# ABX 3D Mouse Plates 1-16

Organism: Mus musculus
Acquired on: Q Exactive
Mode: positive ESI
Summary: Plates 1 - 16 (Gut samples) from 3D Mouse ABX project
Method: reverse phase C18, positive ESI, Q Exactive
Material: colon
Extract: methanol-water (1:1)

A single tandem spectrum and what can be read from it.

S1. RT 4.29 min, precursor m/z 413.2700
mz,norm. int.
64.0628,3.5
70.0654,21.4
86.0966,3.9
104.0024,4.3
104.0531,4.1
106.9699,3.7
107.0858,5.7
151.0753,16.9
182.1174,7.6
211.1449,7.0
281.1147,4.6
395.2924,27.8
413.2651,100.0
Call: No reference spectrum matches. No confident formula. Fragments with one fitting formula: 107.0858 C8H11+, 86.0966 C5H12N+, 70.0654 C4H8N+. Possible markers: 70.0654 (proline immonium).
